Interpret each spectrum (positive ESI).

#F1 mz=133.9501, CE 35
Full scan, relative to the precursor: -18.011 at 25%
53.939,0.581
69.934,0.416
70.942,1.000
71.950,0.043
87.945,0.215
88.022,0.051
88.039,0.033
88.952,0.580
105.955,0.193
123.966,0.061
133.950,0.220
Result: Reads as inorganic or metal-containing ion. Retention time: 31 s.

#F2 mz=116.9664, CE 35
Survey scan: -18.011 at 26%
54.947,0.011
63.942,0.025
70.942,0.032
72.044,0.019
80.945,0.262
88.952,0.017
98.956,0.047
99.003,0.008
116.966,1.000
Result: Reads as inorganic or metal-containing ion. Retention time: 39 s.

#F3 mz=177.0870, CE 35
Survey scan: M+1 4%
56.050,0.997 C3H6N+ (C3H7NO4 lost)
56.943,0.030
56.965,0.181
59.049,0.056 C3H7O+ (C3H6N2O3 lost)
72.937,0.044
84.960,0.147
90.948,0.039
91.055,0.037
98.976,0.045
102.055,1.000 C4H8NO2+ (C2H5NO2 lost)
118.943,0.032
131.002,0.081
131.081,0.052 C5H11N2O2+ (CH2O2 lost)
149.012,0.058
149.024,0.033
Result: Tentatively Ethylenediaminediacetic acid, O=C(O)CNCCNCC(=O)O (C6H12N2O4, [M+H]+). Class: Carboxylic acids and derivatives. A better scan would help confirm this. Retention time: 40 s.
Possible structures for C6H12N2O4 [M+H]+ (probability): Ethylenediaminediacetic acid, O=C(O)CNCCNCC(=O)O: 0.67; 2-[2-aminoethyl(carboxymethyl)amino]acetic acid, NCCN(CC(=O)O)CC(=O)O: 0.10; something else: 0.23

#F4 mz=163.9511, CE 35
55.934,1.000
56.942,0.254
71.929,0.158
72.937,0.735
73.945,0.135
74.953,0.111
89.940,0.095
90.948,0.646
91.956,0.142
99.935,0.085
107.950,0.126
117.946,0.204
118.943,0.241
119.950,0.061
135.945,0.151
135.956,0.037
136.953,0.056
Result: Reads as inorganic or metal-containing ion. The spectrum may be mixed. Retention time: 42 s.

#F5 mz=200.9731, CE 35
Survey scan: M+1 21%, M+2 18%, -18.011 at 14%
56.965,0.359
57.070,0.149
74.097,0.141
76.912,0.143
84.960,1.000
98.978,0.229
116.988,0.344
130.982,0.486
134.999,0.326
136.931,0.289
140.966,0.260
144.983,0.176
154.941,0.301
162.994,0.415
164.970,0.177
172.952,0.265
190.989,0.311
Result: Reads as inorganic or metal-containing ion. Retention time: 43 s.

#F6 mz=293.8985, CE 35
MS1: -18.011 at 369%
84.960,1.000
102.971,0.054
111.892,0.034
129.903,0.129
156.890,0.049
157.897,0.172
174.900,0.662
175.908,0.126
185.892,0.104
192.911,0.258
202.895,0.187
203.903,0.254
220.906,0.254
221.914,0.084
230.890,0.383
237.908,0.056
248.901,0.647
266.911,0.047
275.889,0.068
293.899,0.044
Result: Reads as inorganic or metal-containing ion. Retention time: 43 s.

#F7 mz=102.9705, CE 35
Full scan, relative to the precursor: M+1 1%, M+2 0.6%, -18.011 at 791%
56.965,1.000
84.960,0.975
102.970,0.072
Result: Reads as inorganic or metal-containing ion. Retention time: 43 s.

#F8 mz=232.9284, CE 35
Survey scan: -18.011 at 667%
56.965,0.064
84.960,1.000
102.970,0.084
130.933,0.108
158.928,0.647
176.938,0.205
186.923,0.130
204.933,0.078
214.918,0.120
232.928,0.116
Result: Reads as inorganic or metal-containing ion. Retention time: 44 s.

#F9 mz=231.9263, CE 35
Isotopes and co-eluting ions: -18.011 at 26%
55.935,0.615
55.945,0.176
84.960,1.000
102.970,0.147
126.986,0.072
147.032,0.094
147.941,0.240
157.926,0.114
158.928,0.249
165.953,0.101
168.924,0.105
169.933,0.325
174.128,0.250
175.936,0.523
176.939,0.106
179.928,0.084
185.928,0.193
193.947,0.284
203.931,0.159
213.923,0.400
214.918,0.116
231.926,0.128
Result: Precursor loses CO to 203.931, C2H2O3 to 157.926. Retention time: 44 s.

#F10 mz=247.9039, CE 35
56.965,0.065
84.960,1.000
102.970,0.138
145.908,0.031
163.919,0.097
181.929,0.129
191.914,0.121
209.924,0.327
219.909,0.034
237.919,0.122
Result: Reads as inorganic or metal-containing ion. The spectrum may be mixed. Retention time: 44 s.

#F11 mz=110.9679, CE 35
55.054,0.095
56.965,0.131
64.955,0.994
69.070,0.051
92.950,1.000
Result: Reads as inorganic or metal-containing ion. The spectrum may be mixed. Retention time: 44 s.

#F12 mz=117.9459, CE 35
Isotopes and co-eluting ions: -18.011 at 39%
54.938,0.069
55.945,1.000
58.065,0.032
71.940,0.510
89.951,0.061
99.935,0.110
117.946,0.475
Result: Reads as inorganic or metal-containing ion. Retention time: 44 s.

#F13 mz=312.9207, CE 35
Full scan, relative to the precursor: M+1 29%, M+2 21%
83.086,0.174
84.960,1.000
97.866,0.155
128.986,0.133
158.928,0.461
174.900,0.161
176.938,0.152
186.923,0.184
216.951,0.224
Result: Reads as inorganic or metal-containing ion. Retention time: 45 s.

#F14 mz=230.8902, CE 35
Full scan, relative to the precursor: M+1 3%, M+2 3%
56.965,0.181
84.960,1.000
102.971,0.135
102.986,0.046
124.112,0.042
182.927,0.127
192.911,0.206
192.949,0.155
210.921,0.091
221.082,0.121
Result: Reads as inorganic or metal-containing ion. Retention time: 45 s.

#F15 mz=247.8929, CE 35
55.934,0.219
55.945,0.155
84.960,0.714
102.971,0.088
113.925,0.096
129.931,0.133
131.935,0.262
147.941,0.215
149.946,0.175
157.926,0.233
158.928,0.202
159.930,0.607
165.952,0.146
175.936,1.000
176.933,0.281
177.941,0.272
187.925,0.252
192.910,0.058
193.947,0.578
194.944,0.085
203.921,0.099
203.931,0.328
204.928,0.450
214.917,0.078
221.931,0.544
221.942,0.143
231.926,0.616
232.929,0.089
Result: Reads as inorganic or metal-containing ion. Retention time: 45 s.

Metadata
Mass spectrometer: Thermo Orbitrap ID-X tribrid
Study design: Plasma metabolomics of adult COVID-19 patients to find metabolite changes linked to disease severity (non-severe outpatients versus severe hospitalized patients).
Sample: run type: pooled QC; material: Blood (plasma); chromatography: Reversed phase; Thermo Accucore C18 (100 2.1mm, 2.6um)
Data set: Metabolomics of COVID patients
Repository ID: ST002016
